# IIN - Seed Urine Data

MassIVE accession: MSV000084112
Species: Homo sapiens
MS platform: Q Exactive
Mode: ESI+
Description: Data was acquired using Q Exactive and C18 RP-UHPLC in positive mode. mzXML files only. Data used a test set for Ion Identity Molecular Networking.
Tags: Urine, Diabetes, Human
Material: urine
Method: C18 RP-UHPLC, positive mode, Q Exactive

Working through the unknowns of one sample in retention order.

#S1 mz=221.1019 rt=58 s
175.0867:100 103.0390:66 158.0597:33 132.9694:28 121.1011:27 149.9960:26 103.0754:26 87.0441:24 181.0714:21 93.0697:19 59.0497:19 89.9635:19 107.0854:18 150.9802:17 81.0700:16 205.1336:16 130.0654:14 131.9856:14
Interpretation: The ion is C9H17O6+. This scan alone may not settle the call.

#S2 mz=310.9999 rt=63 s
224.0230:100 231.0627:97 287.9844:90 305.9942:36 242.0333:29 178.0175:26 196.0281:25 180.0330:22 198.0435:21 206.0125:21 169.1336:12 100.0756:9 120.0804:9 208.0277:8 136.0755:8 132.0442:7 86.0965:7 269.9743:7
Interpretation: By mass alone: 100.0756 C5H10NO+, 86.0965 C5H12N+.

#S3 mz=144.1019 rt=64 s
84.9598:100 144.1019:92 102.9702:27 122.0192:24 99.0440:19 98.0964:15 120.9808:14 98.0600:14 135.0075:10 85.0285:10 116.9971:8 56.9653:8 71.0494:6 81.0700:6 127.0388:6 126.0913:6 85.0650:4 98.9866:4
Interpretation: Peaks explained: 99.0440 C5H7O2+, 98.0964 C6H12N+, 98.0600 C5H8NO+. Ion formula probably C7H14NO2+. Some main peaks are unassigned, so the spectrum may be mixed.

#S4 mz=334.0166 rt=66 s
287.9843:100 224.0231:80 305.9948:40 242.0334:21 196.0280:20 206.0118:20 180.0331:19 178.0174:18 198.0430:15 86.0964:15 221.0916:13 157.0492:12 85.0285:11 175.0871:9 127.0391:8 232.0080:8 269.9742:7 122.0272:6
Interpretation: By mass alone: 127.0391 C6H7O3+, 86.0964 C5H12N+, 85.0285 C4H5O2+.

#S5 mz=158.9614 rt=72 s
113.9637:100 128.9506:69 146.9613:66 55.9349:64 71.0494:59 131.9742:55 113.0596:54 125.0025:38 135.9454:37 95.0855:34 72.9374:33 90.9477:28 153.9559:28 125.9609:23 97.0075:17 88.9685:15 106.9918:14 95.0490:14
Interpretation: Reads as iron adduct ion (FeC3H5NO3+). Estimated probability 0.97.

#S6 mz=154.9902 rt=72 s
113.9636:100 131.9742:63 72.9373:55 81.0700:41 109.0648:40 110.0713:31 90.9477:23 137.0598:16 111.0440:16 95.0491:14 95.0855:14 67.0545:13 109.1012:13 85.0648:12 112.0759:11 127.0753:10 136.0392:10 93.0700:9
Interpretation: Reads as iron adduct ion (FeC4H7N2O+). Estimated probability 0.93.

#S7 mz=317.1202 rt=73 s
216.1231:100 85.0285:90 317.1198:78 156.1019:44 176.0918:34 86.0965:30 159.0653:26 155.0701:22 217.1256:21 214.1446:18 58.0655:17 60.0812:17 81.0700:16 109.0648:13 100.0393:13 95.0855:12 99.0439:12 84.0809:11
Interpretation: By mass alone: 159.0653 C7H11O4+, 156.1019 C8H14NO2+, 155.0701 C8H11O3+, 86.0965 C5H12N+, 85.0285 C4H5O2+, 81.0700 C6H9+, 60.0812 C3H10N+, 58.0655 C3H8N+. Often a marker: 86.0965 (leucine or isoleucine immonium), 85.0285 (the acylcarnitine marker); isomers are possible.

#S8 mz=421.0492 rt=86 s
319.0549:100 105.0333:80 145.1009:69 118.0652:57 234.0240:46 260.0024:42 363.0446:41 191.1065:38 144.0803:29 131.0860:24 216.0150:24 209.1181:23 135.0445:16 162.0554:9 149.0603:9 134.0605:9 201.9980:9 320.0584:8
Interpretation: By mass alone: 145.1009 C11H13+, 144.0803 C10H10N+, 131.0860 C10H11+, 118.0652 C8H8N+.

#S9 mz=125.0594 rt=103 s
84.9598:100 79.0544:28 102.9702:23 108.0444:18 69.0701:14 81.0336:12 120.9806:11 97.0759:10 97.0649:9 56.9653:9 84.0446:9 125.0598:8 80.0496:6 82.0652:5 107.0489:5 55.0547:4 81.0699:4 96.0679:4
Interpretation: The ion is C7H9O2+. Another ion of the same compound would help confirm this. Some main peaks are unassigned, so the spectrum may be mixed.

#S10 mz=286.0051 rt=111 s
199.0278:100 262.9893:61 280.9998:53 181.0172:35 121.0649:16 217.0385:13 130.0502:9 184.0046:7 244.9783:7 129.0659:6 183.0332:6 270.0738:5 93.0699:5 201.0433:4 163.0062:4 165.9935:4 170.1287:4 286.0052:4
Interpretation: Unknown.

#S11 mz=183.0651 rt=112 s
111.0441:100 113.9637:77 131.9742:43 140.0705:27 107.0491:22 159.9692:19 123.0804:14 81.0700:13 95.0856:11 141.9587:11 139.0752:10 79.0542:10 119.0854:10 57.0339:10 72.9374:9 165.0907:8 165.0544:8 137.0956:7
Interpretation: The ion is C9H11O4+. May be an in-source fragment. Some main peaks are unassigned, so the spectrum may be mixed.

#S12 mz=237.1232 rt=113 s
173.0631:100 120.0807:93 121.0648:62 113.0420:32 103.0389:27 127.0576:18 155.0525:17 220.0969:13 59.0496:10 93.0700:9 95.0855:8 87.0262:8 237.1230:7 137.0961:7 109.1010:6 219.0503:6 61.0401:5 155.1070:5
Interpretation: Peaks explained: 220.0969 C12H14NO3+, 121.0648 C8H9O+, 120.0807 C8H10N+, 103.0389 C4H7O3+. C12H17N2O3+; most likely C12H16N2O3 as [M+H]+. No structure assigned. Estimated probability 0.86.

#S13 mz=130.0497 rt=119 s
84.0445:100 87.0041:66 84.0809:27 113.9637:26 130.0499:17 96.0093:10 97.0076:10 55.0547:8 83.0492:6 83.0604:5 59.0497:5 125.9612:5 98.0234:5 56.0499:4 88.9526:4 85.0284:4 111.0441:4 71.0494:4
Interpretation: Fragments: 84.0445 C4H6NO+, 55.0547 C4H7+. C5H8NO3+; most likely C5H7NO3 as [M+H]+. No structure assigned.

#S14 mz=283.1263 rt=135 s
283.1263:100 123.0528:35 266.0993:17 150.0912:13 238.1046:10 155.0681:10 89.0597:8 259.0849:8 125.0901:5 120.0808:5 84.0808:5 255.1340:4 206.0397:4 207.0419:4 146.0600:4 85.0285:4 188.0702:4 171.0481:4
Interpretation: Peaks explained: 266.0993 C11H17NNaO5+, 238.1046 C10H17NNaO4+, 150.0912 C9H12NO+, 123.0528 C4H8N2NaO+. Ion formula probably C11H20N2NaO5+. Likely class: Carboxylic acids and derivatives. Estimated probability 0.83.

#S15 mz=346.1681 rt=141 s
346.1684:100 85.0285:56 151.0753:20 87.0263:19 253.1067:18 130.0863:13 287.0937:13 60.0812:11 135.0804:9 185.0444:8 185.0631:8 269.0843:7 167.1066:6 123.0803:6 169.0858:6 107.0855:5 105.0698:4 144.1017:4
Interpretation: Ranked ion formulas (unconfirmed): C16H28NO5S+ (score 0.85, explains 100%). If right, neutral C16H27NO5S, [M+H]+. Under C16H28NO5S+: fragments: 253.1067 C13H17O5+, 151.0753 C9H11O2+, 87.0263 C4H7S+, 85.0285 C4H5O2+. Neutral losses: C3H9N to 287.0937.

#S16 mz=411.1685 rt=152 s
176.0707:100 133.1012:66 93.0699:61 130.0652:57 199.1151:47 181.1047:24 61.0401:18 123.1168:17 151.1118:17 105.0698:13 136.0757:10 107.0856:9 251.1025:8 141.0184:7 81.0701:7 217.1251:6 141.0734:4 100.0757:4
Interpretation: Ranked ion formulas (unconfirmed): C18H27N4O5S+ (score 0.09, explains 100%). By mass alone: 151.1118 C10H15O+, 136.0757 C8H10NO+, 133.1012 C10H13+, 130.0652 C9H8N+, 123.1168 C9H15+, 107.0856 C8H11+, 105.0698 C8H9+, 93.0699 C7H9+. Often a marker: 130.0652 (indole methylene); isomers are possible.

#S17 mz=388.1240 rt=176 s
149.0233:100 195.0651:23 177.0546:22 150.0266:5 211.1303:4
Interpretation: Fragments: 195.0651 C10H11O4+, 177.0546 C10H9O3+, 149.0233 C8H5O3+. [M+NH4]+ of C16H18O10; a weak lead is CCOC(=O)c1ccccc1C(=O)OC1OC(C(=O)O)C(O)C(O)C1O or something close to it. Likely class: Organooxygen compounds. Estimated probability 0.69.
Structure candidates for C16H18O10 [M+NH4]+, most likely first: CCOC(=O)c1ccccc1C(=O)OC1OC(C(=O)O)C(O)C(O)C1O (69%) | something else (31%)

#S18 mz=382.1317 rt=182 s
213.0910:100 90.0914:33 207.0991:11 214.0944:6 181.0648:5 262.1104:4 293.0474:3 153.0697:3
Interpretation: Main product ions: 262.1104 C11H20NO4S+, 213.0910 C14H13O2+, 181.0648 C13H9O+, 90.0914 C4H12NO+. C18H24NO6S+; most likely C18H23NO6S as [M+H]+. No structure assigned. Estimated probability 0.77.

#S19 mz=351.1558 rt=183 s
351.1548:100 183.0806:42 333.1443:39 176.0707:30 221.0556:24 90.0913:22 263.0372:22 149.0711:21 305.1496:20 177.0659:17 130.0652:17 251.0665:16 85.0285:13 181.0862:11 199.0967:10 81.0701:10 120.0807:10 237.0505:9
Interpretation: Ion formula probably C17H23N2O6+. This scan alone may not settle the call. Estimated probability 0.81.

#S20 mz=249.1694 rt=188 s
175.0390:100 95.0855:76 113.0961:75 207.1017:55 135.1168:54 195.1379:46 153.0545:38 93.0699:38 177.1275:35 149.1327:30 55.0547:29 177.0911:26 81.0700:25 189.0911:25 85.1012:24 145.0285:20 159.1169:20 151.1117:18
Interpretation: Main product ions: 195.1379 C12H19O2+, 135.1168 C10H15+, 113.0961 C7H13O+, 95.0855 C7H11+. C12H25O5+; most likely C12H24O5 as [M+H]+. No structure assigned. Estimated probability 0.96.

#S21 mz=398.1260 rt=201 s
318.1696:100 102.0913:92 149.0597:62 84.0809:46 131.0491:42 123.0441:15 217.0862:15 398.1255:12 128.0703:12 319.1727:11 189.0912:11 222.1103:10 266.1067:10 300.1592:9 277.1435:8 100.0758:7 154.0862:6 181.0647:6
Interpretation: Main product ions: 318.1696 C18H24NO4+, 149.0597 C9H9O2+, 131.0491 C9H7O+, 123.0441 C7H7O2+, 102.0913 C5H12NO+, 84.0809 C5H10N+. Ion formula probably C18H24NO7S+. Estimated probability 0.72.

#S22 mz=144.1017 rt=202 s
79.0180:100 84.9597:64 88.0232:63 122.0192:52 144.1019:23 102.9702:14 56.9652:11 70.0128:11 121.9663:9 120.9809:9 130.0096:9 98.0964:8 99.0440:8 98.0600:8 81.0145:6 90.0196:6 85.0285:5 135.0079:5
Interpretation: Fragment formulas: 99.0440 C5H7O2+, 98.0964 C6H12N+, 79.0180 C5H3O+. Ion formula probably C7H14NO2+. Some main peaks are unassigned, so the spectrum may be mixed.

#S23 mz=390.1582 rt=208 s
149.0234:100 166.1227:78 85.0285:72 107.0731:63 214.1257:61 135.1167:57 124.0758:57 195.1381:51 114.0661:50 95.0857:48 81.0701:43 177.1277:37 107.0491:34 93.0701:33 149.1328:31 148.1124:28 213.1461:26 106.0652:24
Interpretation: Neutral losses: C6H8O6 to 214.1257. By mass alone: 166.1227 C10H16NO+, 135.1167 C10H15+, 124.0758 C7H10NO+, 114.0661 C4H8N3O+, 107.0491 C7H7O+, 95.0857 C7H11+, 85.0285 C4H5O2+, 81.0701 C6H9+.

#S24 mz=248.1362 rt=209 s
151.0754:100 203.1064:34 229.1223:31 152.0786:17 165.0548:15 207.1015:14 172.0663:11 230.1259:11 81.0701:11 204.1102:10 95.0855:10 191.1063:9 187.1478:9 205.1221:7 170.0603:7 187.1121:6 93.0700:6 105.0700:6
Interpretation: Ion formula probably C15H19O3+. The selected precursor is its M+1 isotope peak. Estimated probability 0.66.

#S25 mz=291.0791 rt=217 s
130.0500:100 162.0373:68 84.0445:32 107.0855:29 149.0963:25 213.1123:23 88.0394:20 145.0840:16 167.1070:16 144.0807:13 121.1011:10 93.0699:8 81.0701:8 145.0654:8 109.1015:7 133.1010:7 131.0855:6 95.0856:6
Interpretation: Fragment formulas: 162.0373 C9H8NS+, 130.0500 C5H8NO3+, 84.0445 C4H6NO+. C14H15N2O3S+; most likely C14H14N2O3S as [M+H]+. No structure assigned. Likely class: Carboxylic acids and derivatives. Estimated probability 0.79.
Structure candidates for C14H14N2O3S [M+H]+, most likely first: 2-acetamido-3-quinolin-4-ylsulfanylpropanoic acid, CC(=O)NC(CSc1ccnc2ccccc12)C(=O)O (11%) | 2-acetamido-3-quinolin-2-ylsulfanylpropanoic acid, CC(=O)NC(CSc1ccc2ccccc2n1)C(=O)O (11%) | something else (78%)
